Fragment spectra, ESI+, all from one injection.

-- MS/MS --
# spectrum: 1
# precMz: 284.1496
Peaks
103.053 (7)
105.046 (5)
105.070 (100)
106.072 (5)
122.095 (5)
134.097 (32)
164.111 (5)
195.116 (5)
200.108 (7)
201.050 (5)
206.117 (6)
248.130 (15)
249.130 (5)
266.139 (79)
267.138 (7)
Losses from the precursor: H2O to 266.139, 2 H2O to 248.130. Best ion formula, uncertain: C14H22NO5+. This ion alone may not settle the call. (p = 0.52). Eluted at 0.7 min.

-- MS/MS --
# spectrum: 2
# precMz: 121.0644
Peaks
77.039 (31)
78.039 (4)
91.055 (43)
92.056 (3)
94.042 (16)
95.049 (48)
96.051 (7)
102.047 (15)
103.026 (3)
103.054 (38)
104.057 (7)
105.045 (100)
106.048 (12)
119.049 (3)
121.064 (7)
Losses from the precursor: H2O to 103.054, CH2O to 91.055. Ion formula C8H9O+; adduct and structure open. (p = 1.00). Eluted at 0.4 min.

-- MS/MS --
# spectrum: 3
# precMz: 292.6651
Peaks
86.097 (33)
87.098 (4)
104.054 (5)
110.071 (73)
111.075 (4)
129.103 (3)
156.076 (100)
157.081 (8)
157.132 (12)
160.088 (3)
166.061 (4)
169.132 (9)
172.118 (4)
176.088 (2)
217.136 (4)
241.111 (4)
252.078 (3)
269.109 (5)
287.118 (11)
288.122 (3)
Unknown. Eluted at 2.9 min.

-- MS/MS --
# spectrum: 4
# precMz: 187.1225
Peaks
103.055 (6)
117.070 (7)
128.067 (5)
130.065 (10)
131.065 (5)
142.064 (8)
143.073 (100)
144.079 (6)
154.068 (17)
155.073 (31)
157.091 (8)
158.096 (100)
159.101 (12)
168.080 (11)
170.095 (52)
Losses from the precursor: NH3 to 170.095. Tentatively Tetrahydroharman, CC1NCCc2c1[nH]c1ccccc21 (C12H14N2, [M+H]+). (p = 0.62). Eluted at 3.0 min.
Chance of each structure for C12H14N2 [M+H]+: Tetrahydroharman, CC1NCCc2c1[nH]c1ccccc21 (62%); 1-methyl-2,3,4,5-tetrahydro-1H-pyrido[4,3-b]indole, CC1NCCc2[nH]c3ccccc3c21 (6%); none of these (32%)

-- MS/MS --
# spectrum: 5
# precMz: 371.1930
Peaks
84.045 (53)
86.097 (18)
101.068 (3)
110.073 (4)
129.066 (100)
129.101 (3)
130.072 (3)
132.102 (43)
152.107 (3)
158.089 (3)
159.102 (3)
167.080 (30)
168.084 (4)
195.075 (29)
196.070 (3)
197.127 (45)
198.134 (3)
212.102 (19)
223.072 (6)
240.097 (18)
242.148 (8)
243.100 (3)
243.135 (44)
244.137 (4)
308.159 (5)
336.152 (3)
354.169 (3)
C16H27N4O6+; most likely C16H26N4O6 as [M+H]+. No structure assigned. (p = 0.81). Eluted at 3.0 min.
Chance of each structure for C16H26N4O6 [M+H]+: CC(C)CC(NC(=O)C(CCC(N)=O)NC(=O)C1CCC(=O)N1)C(=O)O (in silico) (9%); CCC(C)C(NC(=O)C(CCC(N)=O)NC(=O)C1CCC(=O)N1)C(=O)O (in silico) (3%); none of these (88%)

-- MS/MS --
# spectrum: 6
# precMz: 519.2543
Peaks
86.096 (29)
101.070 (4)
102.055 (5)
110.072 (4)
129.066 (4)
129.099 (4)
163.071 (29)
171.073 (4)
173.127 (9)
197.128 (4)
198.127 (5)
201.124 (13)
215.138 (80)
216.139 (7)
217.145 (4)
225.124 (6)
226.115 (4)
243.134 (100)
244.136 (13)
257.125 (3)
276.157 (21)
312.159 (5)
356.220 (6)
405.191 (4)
Low-mass fragments fit 102.055 C4H8NO2+, 86.096 C5H12N+. Commonly read as 86.096 (leucine or isoleucine immonium), though other structures fit. Eluted at 3.1 min.

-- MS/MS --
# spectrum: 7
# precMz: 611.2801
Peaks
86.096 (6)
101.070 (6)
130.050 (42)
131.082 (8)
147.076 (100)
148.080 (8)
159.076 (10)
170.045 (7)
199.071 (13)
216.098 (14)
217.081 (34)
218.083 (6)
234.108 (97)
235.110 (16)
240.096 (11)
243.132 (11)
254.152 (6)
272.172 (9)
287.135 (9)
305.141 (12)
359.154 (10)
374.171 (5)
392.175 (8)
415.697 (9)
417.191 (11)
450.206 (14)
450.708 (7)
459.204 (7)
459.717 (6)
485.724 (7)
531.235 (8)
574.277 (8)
Low-mass fragments fit 159.076 C6H11N2O3+, 147.076 C5H11N2O3+, 130.050 C5H8NO3+. Eluted at 3.0 min.

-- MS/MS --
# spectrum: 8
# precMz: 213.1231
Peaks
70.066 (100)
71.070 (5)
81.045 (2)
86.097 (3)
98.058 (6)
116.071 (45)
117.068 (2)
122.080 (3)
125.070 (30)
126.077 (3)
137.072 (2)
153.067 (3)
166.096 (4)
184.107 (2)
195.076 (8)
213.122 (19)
Best ion formula, uncertain: C10H17N2O3+. The call may need more than this one scan. (p = 0.79). Eluted at 0.3 min.
Chance of each structure for C10H16N2O3 [M+H]+: Pro-Pro, O=C(O)C1CCCN1C(=O)C1CCCN1 (16%); none of these (84%)

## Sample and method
Source given for the study: food metagenome
Acquired on: maXis
Preparation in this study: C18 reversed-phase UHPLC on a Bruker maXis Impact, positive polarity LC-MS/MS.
Material: seitan
Setting: food
Method: maXis Impact C18 RP-UHPLC positive mode
Title: GFOP CMI workshop test data
MassIVE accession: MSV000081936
